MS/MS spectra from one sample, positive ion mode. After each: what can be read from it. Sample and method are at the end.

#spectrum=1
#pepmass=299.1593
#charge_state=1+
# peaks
#1 (55.0548 14) [C4H7+]
#2 (70.0656 15) [C4H8N+]
#3 (72.0813 7) [C4H10N+]
#4 (81.0339 8) [C5H5O+]
#5 (84.0810 20) [C5H10N+]
#6 (101.0595 25) [C5H9O2+]
#7 (128.0706 6) [C6H10NO2+]
#8 (136.0625 5) [C7H8N2O+•]
#9 (167.0710 7) [C9H11O3+]
#10 (181.0975 5) [C9H13N2O2+]
#11 (199.1086 23) [C9H15N2O3+]
#12 (209.1289 13) [C11H17N2O2+ (C3H6O3 lost)]
#13 (282.1335 15) [C14H20NO5+ (NH3 lost)]
#14 (299.1585 100) [precursor]
//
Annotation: Ion formula probably C14H23N2O5+. A better scan would help confirm this. Observed at 0.4 min.

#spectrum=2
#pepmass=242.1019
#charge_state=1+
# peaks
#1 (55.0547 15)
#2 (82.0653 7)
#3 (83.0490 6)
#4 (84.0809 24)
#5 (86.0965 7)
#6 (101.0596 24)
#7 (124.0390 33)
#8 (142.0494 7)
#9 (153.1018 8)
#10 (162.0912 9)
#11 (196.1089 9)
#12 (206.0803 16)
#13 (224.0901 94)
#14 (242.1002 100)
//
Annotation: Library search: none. No formula scored well. Precursor loses 2 H2O to 206.0803. By mass alone: 142.0494 C6H8NO3+, 124.0390 C6H6NO2+, 101.0596 C5H9O2+, 86.0965 C5H12N+, 84.0809 C5H10N+, 83.0490 C5H7O+, 82.0653 C5H8N+, 55.0547 C4H7+. Observed at 0.4 min.

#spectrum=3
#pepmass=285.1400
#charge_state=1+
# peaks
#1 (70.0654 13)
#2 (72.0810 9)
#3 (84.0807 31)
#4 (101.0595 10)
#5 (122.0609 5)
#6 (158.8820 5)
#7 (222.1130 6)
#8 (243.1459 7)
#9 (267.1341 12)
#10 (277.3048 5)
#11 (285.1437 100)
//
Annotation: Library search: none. No formula scored well. By mass alone: 101.0595 C5H9O2+, 84.0807 C5H10N+, 72.0810 C4H10N+, 70.0654 C4H8N+. Observed at 0.4 min.

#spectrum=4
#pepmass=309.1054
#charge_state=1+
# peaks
#1 (70.0656 23) [C4H8N+]
#2 (72.0810 7) [C4H10N+]
#3 (81.0334 7) [C5H5O+]
#4 (83.9498 6)
#5 (84.0808 41) [C5H10N+]
#6 (98.0601 7) [C5H8NO+]
#7 (130.0860 12) [C6H12NO2+]
#8 (141.0417 6) [C7H6N2Na+]
#9 (151.8412 6)
#10 (176.9699 7)
#11 (213.1238 41) [C10H17N2O3+ (C2HNaO3 lost)]
#12 (263.1014 15)
#13 (265.1157 7) [C11H18N2NaO4+ (CO2 lost)]
#14 (309.1054 100) [precursor]
//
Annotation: Ion formula probably C12H18N2NaO6+. This ion alone may not settle the call. Observed at 0.4 min.

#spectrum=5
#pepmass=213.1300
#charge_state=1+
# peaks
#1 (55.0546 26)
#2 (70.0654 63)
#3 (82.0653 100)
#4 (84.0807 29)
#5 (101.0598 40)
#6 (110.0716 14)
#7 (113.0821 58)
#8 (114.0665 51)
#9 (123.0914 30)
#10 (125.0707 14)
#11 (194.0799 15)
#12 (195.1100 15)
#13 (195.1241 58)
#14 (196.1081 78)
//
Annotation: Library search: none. No formula scored well. By mass alone: 55.0546 C4H7+. Observed at 0.4 min.

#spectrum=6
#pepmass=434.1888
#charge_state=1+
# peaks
#1 (70.0652 7) [C4H8N+]
#2 (72.0810 20) [C4H10N+]
#3 (84.0808 8) [C5H10N+]
#4 (110.0965 4) [C7H12N+]
#5 (112.0396 6) [C5H6NO2+]
#6 (127.0865 20) [C6H11N2O+]
#7 (169.0971 37) [C8H13N2O2+]
#8 (201.0689 27)
#9 (240.1702 6) [C12H22N3O2+]
#10 (272.1425 6) [C12H22N3O2S+]
#11 (306.1281 4)
#12 (323.1567 10) [C12H27N4O2S2+]
#13 (416.1793 9) [C17H30N5O3S2+ (H2O lost)]
#14 (434.1889 100) [precursor]
//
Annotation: Likely formula C17H31N5O4S2 ([M+H]+, ion C17H32N5O4S2+). Class: Carboxylic acids and derivatives. Observed at 0.4 min.

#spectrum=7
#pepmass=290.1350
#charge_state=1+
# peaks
#1 (70.0654 7) [C4H8N+]
#2 (84.0808 8) [C5H10N+]
#3 (87.0440 6) [C4H7O2+]
#4 (116.0710 3)
#5 (128.0706 2)
#6 (130.0859 2)
#7 (144.0656 4) [C6H10NO3+]
#8 (146.0922 17) [C5H12N3O2+]
#9 (159.0276 71) [C4H5N3O4+•]
#10 (174.0394 7) [C6H8NO5+]
#11 (200.1035 6) [C8H14N3O3+ (C3H6O3 lost)]
#12 (230.1141 5) [C9H16N3O4+ (C2H4O2 lost)]
#13 (272.1247 7) [C11H18N3O5+ (H2O lost)]
#14 (290.1343 100) [precursor]
//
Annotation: Ion formula probably C11H20N3O6+. A better scan would help confirm this. Observed at 0.4 min.

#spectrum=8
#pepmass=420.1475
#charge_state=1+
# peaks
#1 (50.9347 2)
#2 (59.0003 2)
#3 (80.0980 2)
#4 (84.0808 4) [C5H10N+]
#5 (258.0937 11) [C9H17NNaO6+]
#6 (394.2171 3)
#7 (420.1465 100) [precursor]
//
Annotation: Ion formula probably C15H27NNaO11+. A better scan would help confirm this. Observed at 0.4 min.
Chance of each structure for C15H27NO11 [M+Na]+: COC1OC(CO)C(O)C(OC2OC(CO)C(O)C(O)C2O)C1NC(C)=O, p=0.12; beta-Galp-(1->4)-GlcpNAc-OMe, COC1OC(CO)C(OC2OC(CO)C(O)C(O)C2O)C(O)C1NC(C)=O, p=0.08; COCC1OC(O)C(NC(C)=O)C(OC2OC(CO)C(O)C(O)C2O)C1O, p=0.05; C=C(N)COCC1OC(OC2(CO)OC(CO)C(O)C2O)C(O)C(O)C1O, p=0.04; not listed, p=0.71

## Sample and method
Sample origin: Rattus
Acquired on: Q Exactive
Preparation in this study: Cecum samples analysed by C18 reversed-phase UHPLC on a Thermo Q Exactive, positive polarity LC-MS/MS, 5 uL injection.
Material: cecum
Method: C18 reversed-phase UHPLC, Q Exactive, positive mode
Project: SEED - Rat Cecum
Keywords: SEED, CMI, rat, cecum
